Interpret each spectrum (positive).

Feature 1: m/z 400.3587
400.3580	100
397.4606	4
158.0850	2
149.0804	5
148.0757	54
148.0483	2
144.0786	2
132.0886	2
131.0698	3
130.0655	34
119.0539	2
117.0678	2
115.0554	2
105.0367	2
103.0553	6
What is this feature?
Low-mass fragments fit 130.0655 C9H8N+, 103.0553 C8H7+. Often a marker: 130.0655 (indole methylene); isomers are possible. Elutes at 10.2 min.

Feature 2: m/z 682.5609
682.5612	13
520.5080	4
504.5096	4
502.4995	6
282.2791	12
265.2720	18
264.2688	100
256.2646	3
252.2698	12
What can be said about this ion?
Best ion formula, uncertain: C40H76NO7+. This ion alone may not settle the call. Elutes at 10.5 min.

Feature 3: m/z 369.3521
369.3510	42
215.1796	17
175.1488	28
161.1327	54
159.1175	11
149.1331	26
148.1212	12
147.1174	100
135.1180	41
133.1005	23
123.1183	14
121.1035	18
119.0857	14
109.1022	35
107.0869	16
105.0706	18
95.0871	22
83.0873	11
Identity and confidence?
Tentatively Cholesterol, CC(C)CCCC(C)C1CCC2C3CC=C4CC(O)CCC4(C)C3CCC12C (C27H46O, [M+H-H2O]+). Likely class: Steroids and steroid derivatives. (p = 0.59). Elutes at 11.0 min.
Structure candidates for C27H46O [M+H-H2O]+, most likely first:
59% Cholesterol, CC(C)CCCC(C)C1CCC2C3CC=C4CC(O)CCC4(C)C3CCC12C
41% not listed
Peak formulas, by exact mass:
369.3510 precursor
175.1488 C13H19+ loss of C14H26
161.1327 C12H17+
159.1175 C12H15+
149.1331 C11H17+
147.1174 C11H15+
135.1180 C10H15+
123.1183 C9H15+
119.0857 C9H11+
109.1022 C8H13+
107.0869 C8H11+
105.0706 C8H9+
95.0871 C7H11+

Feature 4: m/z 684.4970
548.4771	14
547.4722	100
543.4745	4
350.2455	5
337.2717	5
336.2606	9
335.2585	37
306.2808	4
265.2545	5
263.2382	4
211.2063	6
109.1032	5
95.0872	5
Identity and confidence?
Best ion formula, uncertain: C38H71NO7P+. Elutes at 10.6 min.

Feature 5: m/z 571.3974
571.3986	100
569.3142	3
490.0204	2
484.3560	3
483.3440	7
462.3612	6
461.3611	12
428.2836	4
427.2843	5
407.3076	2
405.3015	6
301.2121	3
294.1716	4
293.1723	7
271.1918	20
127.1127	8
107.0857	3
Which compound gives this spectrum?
Best ion formula, uncertain: C33H56NaO6+. Elutes at 10.6 min.

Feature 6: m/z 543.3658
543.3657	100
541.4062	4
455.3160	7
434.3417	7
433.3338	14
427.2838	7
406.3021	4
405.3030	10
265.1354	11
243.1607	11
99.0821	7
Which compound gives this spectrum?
Best ion formula, uncertain: C31H52NaO6+. Elutes at 10.2 min.
Peak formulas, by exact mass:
543.3657 precursor
455.3160 C27H44NaO4+ loss of C4H8O2
434.3417 C27H46O4+•
433.3338 C27H45O4+ loss of C4H7NaO2
427.2838 C25H40NaO4+ loss of C6H12O2
405.3030 C25H41O4+ loss of C6H11NaO2
243.1607 C13H23O4+

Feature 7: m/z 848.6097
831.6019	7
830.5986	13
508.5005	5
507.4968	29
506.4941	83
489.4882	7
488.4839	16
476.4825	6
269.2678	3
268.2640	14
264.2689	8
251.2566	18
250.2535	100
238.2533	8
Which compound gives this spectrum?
Likely formula C45H85NO13 ([M+H]+, ion C45H86NO13+). Elutes at 9.8 min.

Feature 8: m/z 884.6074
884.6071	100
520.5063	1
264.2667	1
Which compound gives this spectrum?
A weak lead: Hex2Cer 34:1;O2, C46H87NO13, [M+Na]+. This ion alone may not settle the call. (p = 0.58). Elutes at 10.1 min.
Peak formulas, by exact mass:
884.6071 precursor
264.2667 C16H35NNa+

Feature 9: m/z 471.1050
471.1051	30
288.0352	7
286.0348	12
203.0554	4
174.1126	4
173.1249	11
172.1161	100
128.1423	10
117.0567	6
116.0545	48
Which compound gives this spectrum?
Likely aluminium adduct ion: AlC17H25O12Na+. (p = 0.61). Elutes at 10.6 min.

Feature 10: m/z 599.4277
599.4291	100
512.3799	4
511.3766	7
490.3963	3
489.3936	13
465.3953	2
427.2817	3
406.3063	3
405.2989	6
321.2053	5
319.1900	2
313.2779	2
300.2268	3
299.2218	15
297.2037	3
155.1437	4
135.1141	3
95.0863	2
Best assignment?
Best ion formula, uncertain: C35H60NaO6+. Elutes at 11.0 min.
Peak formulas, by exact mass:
599.4291 precursor
489.3936 C29H54NaO4+ loss of C6H6O2
405.2989 C23H42NaO4+ loss of C12H18O2
321.2053 C17H30NaO4+
319.1900 C17H28NaO4+
299.2218 C15H32NaO4+
155.1437 C10H19O+
95.0863 C7H11+

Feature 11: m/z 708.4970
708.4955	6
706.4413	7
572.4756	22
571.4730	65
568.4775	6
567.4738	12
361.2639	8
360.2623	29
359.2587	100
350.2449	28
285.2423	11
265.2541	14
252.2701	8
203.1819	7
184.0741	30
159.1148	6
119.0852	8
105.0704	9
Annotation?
The ion is C40H71NO7P+. Elutes at 10.3 min.

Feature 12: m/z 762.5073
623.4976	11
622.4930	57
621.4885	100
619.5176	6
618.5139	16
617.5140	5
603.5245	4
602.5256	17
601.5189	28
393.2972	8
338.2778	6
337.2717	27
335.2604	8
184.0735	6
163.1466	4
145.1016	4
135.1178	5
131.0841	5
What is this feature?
The ion is C43H73NO8P+. Elutes at 10.0 min.

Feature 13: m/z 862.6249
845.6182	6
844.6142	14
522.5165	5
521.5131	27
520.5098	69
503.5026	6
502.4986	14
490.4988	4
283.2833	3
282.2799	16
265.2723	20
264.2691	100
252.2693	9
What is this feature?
The ion is C46H88NO13+. A better scan would help confirm this. Elutes at 10.0 min.

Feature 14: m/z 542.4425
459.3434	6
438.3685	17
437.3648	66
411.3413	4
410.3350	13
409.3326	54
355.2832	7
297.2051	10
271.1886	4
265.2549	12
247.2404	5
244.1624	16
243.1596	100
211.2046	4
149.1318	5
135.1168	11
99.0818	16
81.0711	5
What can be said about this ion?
Best ion formula, uncertain: C31H60NO6+. Elutes at 10.9 min.
Peak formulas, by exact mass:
437.3648 C27H49O4+ loss of C4H11NO2
409.3326 C25H45O4+ loss of C6H15NO2
265.2549 C18H33O+
243.1596 C13H23O4+
135.1168 C10H15+
99.0818 C6H11O+
81.0711 C6H9+

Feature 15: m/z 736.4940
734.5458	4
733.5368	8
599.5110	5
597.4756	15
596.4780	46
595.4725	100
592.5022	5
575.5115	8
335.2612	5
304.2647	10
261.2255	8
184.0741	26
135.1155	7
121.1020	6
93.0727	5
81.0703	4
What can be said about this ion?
The ion is C41H71NO8P+. Elutes at 9.7 min.

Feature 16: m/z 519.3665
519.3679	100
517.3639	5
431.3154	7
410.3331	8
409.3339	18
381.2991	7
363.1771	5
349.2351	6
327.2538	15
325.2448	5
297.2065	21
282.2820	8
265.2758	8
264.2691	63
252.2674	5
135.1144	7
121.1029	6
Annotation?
The ion is C29H52NaO6+. A better scan would help confirm this. Elutes at 10.5 min.

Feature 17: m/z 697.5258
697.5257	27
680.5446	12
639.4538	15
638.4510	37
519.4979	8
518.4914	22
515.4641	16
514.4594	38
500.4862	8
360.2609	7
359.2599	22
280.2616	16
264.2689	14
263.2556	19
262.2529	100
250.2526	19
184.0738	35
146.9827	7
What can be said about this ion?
A weak lead: SM 32:1;O2, C37H75N2O6P, [M+Na]+. The call may need more than this one scan. (p = 0.51). Elutes at 10.0 min.
Peak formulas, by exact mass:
697.5257 precursor
500.4862 C34H62NO+ loss of C3H13NNaO5P
262.2529 C16H33NNa+
250.2526 C15H33NNa+
146.9827 C2H5NaO4P+

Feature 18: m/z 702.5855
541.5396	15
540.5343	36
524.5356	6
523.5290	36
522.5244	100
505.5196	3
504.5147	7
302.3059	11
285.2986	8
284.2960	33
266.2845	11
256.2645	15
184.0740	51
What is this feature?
Mass differences fit C6H10O5 to 540.5343, C6H12O6 to 522.5244. Elutes at 10.6 min.

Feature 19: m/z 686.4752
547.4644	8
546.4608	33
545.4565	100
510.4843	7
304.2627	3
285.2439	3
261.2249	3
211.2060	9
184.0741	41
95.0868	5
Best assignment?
The ion is C37H69NO8P+. Elutes at 9.9 min.

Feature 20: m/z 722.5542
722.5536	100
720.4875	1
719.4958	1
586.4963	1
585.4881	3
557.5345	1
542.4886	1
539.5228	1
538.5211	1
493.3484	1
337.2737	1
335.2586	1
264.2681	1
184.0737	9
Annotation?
Tentative formulas, best first: C40H77NNaO8+ (score 0.23, explains 73%). Elutes at 10.5 min.

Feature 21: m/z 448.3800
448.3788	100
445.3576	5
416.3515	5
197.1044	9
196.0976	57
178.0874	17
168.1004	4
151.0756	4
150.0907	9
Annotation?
Tentative formulas, best first: C28H50NO3+ (score 0.34, explains 53%). Elutes at 10.6 min.

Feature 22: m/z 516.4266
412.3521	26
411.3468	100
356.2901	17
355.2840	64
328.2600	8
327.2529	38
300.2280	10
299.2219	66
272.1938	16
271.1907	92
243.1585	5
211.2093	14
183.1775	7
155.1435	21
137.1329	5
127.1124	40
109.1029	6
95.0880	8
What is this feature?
The ion is C29H58NO6+. This ion alone may not settle the call. Elutes at 10.8 min.

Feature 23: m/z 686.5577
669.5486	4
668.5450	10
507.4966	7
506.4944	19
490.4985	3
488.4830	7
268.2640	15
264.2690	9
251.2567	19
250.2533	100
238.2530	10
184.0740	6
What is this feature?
The ion is C39H76NO8+. Elutes at 10.2 min.

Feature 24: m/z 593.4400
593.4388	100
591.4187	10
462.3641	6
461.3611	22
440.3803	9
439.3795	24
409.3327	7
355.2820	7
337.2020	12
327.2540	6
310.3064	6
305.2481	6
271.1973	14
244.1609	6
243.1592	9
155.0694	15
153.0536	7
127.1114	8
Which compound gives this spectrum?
Best ion formula, uncertain: C33H62NaO7+. Elutes at 10.9 min.

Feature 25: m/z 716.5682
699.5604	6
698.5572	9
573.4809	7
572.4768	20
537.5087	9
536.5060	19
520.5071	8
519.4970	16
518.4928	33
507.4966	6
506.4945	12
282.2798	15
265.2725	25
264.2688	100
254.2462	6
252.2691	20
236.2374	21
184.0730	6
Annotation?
Best ion formula, uncertain: C40H78NO9+. The call may need more than this one scan. Elutes at 10.3 min.

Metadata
Source given for the study: food metagenome
MS platform: maXis
This injection: method: C18 RP-UHPLC, positive mode, maXis Impact; extract: ethanol; material: Cream_heavy_fluid
Study: GFOP - Food - Plate8 normalLQ
